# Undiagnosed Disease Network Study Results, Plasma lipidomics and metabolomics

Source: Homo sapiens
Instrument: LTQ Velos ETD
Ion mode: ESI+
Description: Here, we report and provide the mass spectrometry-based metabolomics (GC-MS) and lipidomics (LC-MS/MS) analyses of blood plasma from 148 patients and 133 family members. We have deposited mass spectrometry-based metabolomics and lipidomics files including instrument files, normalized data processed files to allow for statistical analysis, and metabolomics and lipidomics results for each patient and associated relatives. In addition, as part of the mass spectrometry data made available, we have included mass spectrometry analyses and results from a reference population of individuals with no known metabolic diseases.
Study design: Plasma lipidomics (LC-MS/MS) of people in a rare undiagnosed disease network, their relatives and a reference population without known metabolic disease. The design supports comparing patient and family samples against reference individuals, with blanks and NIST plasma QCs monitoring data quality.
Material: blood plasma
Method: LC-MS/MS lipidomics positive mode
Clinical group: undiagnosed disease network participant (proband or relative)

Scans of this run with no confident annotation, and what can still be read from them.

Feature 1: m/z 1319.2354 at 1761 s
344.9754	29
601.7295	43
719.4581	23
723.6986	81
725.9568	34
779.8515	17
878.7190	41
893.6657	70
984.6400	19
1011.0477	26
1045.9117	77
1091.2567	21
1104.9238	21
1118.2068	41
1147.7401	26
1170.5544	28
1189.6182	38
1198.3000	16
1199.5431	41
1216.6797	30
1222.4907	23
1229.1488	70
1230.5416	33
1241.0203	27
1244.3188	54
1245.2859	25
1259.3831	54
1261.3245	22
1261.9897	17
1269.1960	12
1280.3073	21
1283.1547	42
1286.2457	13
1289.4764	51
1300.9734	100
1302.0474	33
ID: Ion formula probably C90H160NO4+. This ion alone may not settle the call.

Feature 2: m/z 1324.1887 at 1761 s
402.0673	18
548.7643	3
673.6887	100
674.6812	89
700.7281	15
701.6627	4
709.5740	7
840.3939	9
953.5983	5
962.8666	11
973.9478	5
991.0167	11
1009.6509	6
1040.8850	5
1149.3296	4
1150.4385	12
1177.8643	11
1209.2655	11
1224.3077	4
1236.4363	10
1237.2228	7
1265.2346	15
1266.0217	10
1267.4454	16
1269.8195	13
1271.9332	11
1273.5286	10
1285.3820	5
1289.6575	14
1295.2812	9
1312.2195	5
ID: Ion formula probably C90H156NaO4+. This ion alone may not settle the call. Much of the strong signal is not assigned to this ion.

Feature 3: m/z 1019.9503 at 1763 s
95.0853	14 [C7H11+]
97.1012	5 [C7H13+]
107.0855	5 [C8H11+]
109.1011	13 [C8H13+]
111.1168	5 [C8H15+]
119.0857	5 [C9H11+]
121.1011	8 [C9H13+]
123.1168	9 [C9H15+]
133.1016	6 [C10H13+]
135.1169	11 [C10H15+]
137.1326	5 [C10H17+]
147.1170	18 [C11H15+]
149.1327	12 [C11H17+]
161.1328	16 [C12H17+]
163.1480	6 [C12H19+]
175.1484	11 [C13H19+]
189.1640	5 [C14H21+]
193.1953	5 [C14H25+]
203.1794	5 [C15H23+]
215.1797	6 [C16H23+]
219.2111	5 [C16H27+]
243.2107	7 [C18H27+]
247.2426	6 [C18H31+]
257.2268	5 [C19H29+]
273.2571	4 [C20H33+]
287.2742	5 [C21H35+]
301.2901	4 [C22H37+]
367.3362	5 [C27H43+]
369.3521	47 [C27H45+]
689.6255	10 [C48H81O2+]
697.6641	6 [C51H85+]
731.6747	4
737.6954	14 [C54H89+]
743.6711	6 [C52H87O2+]
757.6855	4 [C53H89O2+]
1019.9514	100 [precursor]
ID: Ion C72H123O2+, likely [M+H]+ of C72H122O2; structure open. A better scan would help confirm this.
Candidates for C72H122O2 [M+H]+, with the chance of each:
  CC(C)CCCC(C)C1CCC2C3CC=C4CC(CCCCCCCCC=CCCCCCCCC(=O)OC5CCC6(C)C(=CCC7C6CCC6(C)C(C(C)CCCC(C)C)CCC76)C5)CCC4(C)C3CCC12C, p=0.25
  something else, p=0.75

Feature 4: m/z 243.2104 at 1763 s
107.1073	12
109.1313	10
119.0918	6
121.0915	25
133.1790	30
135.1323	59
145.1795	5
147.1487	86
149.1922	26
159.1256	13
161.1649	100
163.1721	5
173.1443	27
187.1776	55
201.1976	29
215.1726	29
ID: Composition C18H27+; not identified further. A better scan would help confirm this. Much of the strong signal is not assigned to this ion.

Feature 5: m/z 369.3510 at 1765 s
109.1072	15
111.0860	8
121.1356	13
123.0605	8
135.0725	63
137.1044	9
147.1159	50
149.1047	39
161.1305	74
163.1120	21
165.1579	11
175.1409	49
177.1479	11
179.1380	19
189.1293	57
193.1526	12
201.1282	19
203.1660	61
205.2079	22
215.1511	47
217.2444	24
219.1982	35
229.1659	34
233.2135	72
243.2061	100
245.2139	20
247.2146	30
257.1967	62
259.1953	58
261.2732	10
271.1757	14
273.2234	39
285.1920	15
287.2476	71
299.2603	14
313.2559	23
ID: Ion formula probably C27H45+. A better scan would help confirm this. Much of the strong signal is not assigned to this ion.

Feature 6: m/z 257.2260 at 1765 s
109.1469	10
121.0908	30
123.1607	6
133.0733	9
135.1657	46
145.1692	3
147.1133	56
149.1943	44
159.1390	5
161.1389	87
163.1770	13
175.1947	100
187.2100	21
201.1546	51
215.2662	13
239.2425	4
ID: Composition C19H29+; not identified further. A better scan would help confirm this. Much of the strong signal is not assigned to this ion.

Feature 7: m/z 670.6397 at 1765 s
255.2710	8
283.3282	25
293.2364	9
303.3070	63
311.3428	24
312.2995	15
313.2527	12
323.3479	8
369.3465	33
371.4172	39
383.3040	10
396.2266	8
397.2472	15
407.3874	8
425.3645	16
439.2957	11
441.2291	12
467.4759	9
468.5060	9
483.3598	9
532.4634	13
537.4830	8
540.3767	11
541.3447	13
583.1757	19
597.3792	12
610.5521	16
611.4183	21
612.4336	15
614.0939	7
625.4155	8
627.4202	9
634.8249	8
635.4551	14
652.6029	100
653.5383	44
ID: Ion formula probably C45H82NO2+. What was isolated is the M+2 isotope of that ion.

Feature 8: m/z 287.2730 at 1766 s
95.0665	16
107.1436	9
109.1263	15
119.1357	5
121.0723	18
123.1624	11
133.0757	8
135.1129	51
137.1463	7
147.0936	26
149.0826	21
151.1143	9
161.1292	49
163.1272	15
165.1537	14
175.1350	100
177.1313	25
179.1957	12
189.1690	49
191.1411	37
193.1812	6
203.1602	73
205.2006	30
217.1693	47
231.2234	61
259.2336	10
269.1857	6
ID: No formula scored well. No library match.

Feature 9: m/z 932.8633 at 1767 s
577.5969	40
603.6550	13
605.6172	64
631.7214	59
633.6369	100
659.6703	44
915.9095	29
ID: Ion formula probably C59H114NO6+.

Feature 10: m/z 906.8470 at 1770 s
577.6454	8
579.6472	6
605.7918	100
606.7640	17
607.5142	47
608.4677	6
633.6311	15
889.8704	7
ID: Composition C57H112NO6+; not identified further. A better scan would help confirm this.

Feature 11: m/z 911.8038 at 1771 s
95.0855	1 [C7H11+]
97.1011	1 [C7H13+]
109.1012	1 [C8H13+]
111.1168	1
123.1171	1
265.2531	1 [C18H33O+]
267.2687	1 [C18H35O+]
577.5204	1 [C37H69O4+]
579.5360	1
599.5024	2 [C37H68NaO4+]
601.5159	1
605.5515	19 [C39H73O4+]
606.5551	7
607.5665	9
608.5707	3
627.5330	20 [C39H72NaO4+]
628.5372	8
629.5488	9
630.5527	3
633.5817	2
634.5866	1
655.5649	2 [C41H76NaO4+]
656.5692	1
911.8057	100 [precursor]
ID: Ion C57H108NaO6+, likely [M+Na]+ of C57H108O6; structure open. Likely class: Glycerolipids.

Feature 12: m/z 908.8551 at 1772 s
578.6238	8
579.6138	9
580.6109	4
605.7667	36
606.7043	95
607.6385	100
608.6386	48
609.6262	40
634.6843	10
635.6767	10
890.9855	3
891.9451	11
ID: Composition C57H112NO6+; not identified further. What was isolated is the M+2 isotope of that ion.

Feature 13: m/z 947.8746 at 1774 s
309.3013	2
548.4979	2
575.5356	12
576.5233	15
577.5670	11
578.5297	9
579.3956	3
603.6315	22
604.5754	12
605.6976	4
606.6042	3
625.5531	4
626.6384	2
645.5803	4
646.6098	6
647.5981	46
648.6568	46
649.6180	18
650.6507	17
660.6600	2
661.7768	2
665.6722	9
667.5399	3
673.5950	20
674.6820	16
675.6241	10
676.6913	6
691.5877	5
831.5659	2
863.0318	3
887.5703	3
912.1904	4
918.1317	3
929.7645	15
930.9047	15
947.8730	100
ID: Composition C59H115N2O6+; not identified further. This ion alone may not settle the call.

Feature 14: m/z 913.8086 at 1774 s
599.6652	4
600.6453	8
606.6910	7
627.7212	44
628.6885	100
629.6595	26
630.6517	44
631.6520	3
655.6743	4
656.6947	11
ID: Ion formula probably C57H108NaO6+.

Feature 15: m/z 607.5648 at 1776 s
93.0696	2 [C7H9+]
95.0854	50 [C7H11+]
96.0887	4
97.1010	23 [C7H13+]
98.1044	2
109.1012	36 [C8H13+]
110.1045	3
111.1168	13 [C8H15+]
121.1013	4 [C9H13+]
123.1169	19 [C9H15+]
124.1204	2
125.1325	3 [C9H17+]
135.1171	4 [C10H15+]
136.1204	2
137.1327	10 [C10H17+]
149.1327	2
151.1483	4 [C11H19+]
165.1642	3 [C12H21+]
239.2370	2 [C16H31O+]
249.2582	4 [C18H33+]
265.2533	3 [C18H33O+]
266.2565	3
267.2686	13 [C18H35O+]
495.2667	2
607.5650	100 [precursor]
ID: Composition C39H75O4+; not identified further.
